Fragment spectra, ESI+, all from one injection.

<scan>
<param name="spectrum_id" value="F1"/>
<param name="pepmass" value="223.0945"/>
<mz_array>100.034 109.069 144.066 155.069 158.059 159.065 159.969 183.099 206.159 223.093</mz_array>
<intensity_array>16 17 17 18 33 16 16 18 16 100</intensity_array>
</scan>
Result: Tentative composition C10H16NaO4+. This ion alone may not settle the call. Much of the strong signal is not assigned to this ion. Elutes at 102 s.

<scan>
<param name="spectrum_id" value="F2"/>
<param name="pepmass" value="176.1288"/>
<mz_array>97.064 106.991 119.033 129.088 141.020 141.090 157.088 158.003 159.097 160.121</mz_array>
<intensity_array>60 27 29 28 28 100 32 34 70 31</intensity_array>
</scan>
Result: Ion formula C8H18NO3+; adduct and structure open. Much of the strong signal is not assigned to this ion. Elutes at 112 s.

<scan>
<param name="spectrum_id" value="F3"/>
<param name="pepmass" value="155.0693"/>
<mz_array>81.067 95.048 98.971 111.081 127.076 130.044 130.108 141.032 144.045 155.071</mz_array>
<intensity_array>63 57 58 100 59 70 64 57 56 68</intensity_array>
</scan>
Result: Tentative composition C8H11O3+. This scan alone may not settle the call. Much of the strong signal is not assigned to this ion. Elutes at 111 s.

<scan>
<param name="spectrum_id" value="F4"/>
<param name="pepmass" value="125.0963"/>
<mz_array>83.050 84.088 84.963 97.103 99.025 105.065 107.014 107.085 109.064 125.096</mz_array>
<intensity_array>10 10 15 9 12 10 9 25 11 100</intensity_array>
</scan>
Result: Ion C8H13O+, likely [M+H]+ of C8H12O; structure open. Elutes at 92 s.

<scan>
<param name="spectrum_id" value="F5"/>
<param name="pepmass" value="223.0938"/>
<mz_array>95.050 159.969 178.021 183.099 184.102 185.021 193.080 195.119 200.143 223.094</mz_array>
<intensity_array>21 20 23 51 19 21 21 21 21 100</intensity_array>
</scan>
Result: Unknown. Elutes at 89 s.

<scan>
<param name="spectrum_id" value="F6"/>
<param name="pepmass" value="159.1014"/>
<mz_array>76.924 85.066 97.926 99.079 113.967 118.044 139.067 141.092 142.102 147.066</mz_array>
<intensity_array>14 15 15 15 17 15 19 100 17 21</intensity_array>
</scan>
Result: Ion formula C8H15O3+; adduct and structure open. Much of the strong signal is not assigned to this ion. Elutes at 93 s.

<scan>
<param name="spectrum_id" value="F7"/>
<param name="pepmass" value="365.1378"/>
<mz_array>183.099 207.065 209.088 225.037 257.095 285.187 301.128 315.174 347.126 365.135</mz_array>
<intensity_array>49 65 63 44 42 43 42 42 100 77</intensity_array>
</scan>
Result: Tentative composition C20H22NaO5+. This ion alone may not settle the call. Much of the strong signal is not assigned to this ion. Elutes at 100 s.

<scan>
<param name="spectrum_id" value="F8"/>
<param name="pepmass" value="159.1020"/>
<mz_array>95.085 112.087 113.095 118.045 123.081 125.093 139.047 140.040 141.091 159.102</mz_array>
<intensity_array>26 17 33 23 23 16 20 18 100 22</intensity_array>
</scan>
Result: Ion formula C8H15O3+; adduct and structure open. Much of the strong signal is not assigned to this ion. Elutes at 96 s.

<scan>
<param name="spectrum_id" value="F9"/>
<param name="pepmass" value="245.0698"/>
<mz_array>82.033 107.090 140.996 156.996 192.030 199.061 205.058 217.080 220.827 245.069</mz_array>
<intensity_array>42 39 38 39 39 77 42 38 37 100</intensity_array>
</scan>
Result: Unknown. Elutes at 104 s.

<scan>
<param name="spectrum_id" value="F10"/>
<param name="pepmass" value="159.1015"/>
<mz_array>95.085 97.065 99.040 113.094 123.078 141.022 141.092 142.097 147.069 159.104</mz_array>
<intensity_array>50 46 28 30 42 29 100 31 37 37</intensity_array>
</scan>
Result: Ion formula C8H15O3+; adduct and structure open. Much of the strong signal is not assigned to this ion. Elutes at 97 s.

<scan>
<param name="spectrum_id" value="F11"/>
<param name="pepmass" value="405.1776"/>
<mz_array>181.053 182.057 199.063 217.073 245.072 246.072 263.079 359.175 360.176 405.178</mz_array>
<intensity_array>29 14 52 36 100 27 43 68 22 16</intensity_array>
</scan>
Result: Candidate ion formulas, none certain: C19H25N4O6+, score 0.25. Elutes at 92 s.

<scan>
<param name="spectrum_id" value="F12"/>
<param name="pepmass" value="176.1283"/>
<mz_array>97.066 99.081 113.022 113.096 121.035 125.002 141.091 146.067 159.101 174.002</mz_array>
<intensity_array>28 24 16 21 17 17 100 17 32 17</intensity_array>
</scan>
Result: Ion formula C8H18NO3+; adduct and structure open. Elutes at 110 s.

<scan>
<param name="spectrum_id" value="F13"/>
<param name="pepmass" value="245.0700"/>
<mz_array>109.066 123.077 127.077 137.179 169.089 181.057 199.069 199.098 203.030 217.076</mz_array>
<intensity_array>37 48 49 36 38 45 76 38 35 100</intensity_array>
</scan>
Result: Precursor loses CO to 217.076. Small ions: 109.066 C7H9O+. Elutes at 110 s.

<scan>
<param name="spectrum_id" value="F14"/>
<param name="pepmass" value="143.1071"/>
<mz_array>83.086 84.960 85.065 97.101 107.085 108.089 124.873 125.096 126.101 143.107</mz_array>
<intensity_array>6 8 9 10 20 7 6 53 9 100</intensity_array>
<assignment>"C6H11+ (loss of C2H4O2)" "" "C5H9O+ (loss of C3H6O)" "C7H13+ (loss of CH2O2)" "C8H11+ (loss of 2 H2O)" "" "" "C8H13O+ (loss of H2O)" "" "C8H15O2+ precursor"</assignment>
</scan>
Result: Ion C8H15O2+, likely [M+H]+ of C8H14O2; structure open. This scan alone may not settle the call. Elutes at 112 s.

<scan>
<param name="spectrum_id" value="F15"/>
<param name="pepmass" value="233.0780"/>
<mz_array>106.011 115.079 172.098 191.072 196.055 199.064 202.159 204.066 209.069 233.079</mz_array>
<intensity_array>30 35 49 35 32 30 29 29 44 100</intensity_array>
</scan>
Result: Tentative composition C11H14NaO4+. This ion alone may not settle the call. Much of the strong signal is not assigned to this ion. Elutes at 89 s.

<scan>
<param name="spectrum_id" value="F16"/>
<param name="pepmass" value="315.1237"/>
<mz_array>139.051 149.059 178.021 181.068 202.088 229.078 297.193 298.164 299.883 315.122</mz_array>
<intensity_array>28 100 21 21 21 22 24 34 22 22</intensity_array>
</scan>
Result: Tentative composition C18H19O5+. This scan alone may not settle the call. Much of the strong signal is not assigned to this ion. Elutes at 112 s.

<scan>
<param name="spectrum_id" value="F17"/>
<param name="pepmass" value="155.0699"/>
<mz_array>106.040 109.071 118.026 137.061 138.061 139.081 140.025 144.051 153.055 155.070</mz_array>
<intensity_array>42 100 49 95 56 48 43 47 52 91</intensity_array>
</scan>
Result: Tentative composition C8H11O3+. This scan alone may not settle the call. Much of the strong signal is not assigned to this ion. Elutes at 114 s.

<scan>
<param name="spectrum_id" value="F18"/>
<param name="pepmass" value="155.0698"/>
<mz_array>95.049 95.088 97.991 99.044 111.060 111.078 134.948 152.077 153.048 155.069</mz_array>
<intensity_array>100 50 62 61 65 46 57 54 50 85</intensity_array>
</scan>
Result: Tentative composition C8H11O3+. Much of the strong signal is not assigned to this ion. Elutes at 109 s.

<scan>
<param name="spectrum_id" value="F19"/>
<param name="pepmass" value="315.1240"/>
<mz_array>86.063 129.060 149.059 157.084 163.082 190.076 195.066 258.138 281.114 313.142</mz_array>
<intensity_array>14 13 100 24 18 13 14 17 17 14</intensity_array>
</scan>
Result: Tentative composition C18H19O5+. This scan alone may not settle the call. Much of the strong signal is not assigned to this ion. Elutes at 110 s.

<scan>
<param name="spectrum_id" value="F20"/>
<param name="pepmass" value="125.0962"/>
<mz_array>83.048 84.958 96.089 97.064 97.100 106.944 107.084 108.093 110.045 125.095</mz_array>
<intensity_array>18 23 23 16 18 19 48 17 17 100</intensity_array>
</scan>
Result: Tentative composition C8H13O+. Elutes at 93 s.

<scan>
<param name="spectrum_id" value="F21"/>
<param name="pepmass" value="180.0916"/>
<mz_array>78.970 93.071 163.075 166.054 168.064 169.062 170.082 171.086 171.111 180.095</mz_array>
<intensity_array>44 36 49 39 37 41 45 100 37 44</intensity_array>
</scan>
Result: No confident match or formula. Elutes at 106 s.

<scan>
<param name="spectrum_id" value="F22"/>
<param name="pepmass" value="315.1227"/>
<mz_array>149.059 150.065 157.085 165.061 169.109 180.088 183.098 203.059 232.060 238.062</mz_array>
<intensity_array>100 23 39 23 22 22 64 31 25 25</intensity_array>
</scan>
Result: Ion formula C18H19O5+; adduct and structure open. This scan alone may not settle the call. Much of the strong signal is not assigned to this ion. Elutes at 88 s.

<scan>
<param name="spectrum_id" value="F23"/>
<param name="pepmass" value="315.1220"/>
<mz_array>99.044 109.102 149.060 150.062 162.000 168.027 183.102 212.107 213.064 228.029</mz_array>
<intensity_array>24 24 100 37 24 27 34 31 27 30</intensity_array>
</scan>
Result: Tentative composition C18H19O5+. This scan alone may not settle the call. Much of the strong signal is not assigned to this ion. Elutes at 103 s.

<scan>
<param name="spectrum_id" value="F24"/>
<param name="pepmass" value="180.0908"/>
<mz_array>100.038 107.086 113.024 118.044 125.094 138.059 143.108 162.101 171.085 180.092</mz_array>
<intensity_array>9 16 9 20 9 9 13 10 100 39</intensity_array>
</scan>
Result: Small ions: 107.086 C8H11+. Elutes at 100 s.

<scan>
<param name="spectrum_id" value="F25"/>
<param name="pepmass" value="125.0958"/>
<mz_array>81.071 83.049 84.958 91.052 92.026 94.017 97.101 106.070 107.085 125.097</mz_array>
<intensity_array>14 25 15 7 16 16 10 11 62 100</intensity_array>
<assignment>"C6H9+ (loss of C2H4O)" "C5H7O+ (loss of C3H6)" "" "" "" "" "C7H13+ (loss of CO)" "" "C8H11+ (loss of H2O)" "C8H13O+ precursor"</assignment>
</scan>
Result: Ion C8H13O+, likely [M+H]+ of C8H12O; structure open. Elutes at 90 s.
Ranked candidates for C8H12O [M+H]+: 0.10 2,3-Dimethyl-2-cyclohexen-1-one, CC1=C(C)C(=O)CCC1; 0.05 3-Isopropyl-2-cyclopenten-1-one, CC(C)C1=CC(=O)CC1; 0.04 3-methylidene-8-oxabicyclo[3.2.1]octane, C=C1CC2CCC(C1)O2; 0.81 other

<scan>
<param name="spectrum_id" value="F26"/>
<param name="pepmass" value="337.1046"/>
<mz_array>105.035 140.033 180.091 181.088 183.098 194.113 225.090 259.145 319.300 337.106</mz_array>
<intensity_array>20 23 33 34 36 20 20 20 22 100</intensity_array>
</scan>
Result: Tentative composition C18H18NaO5+. This ion alone may not settle the call. Much of the strong signal is not assigned to this ion. Elutes at 89 s.

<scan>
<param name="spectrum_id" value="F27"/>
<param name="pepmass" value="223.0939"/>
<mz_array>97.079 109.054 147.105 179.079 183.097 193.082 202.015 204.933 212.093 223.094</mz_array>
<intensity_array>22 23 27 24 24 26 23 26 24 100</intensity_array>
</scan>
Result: No annotation. Elutes at 92 s.

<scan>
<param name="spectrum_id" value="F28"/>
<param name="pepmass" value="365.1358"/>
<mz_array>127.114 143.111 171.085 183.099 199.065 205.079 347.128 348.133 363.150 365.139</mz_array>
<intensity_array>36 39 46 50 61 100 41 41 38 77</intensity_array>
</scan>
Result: Tentative composition C20H22NaO5+. This ion alone may not settle the call. Much of the strong signal is not assigned to this ion. Elutes at 98 s.

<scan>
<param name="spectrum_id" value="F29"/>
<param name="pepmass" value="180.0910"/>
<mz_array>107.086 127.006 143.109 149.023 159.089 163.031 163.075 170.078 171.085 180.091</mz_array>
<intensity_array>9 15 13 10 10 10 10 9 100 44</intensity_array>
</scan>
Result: Small ions: 107.086 C8H11+. Elutes at 103 s.

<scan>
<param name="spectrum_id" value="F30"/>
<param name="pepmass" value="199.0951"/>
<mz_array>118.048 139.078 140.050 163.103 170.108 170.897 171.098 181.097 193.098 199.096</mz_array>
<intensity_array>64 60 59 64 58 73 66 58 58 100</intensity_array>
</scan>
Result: Tentative composition C10H15O4+. This scan alone may not settle the call. Much of the strong signal is not assigned to this ion. Elutes at 113 s.

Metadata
Organism: Homo sapiens
Acquired on: maXis (Bruker Daltonics maXis series)
Preparation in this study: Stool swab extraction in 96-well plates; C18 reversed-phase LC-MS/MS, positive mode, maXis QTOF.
Sample metadata: material: human stool
Title: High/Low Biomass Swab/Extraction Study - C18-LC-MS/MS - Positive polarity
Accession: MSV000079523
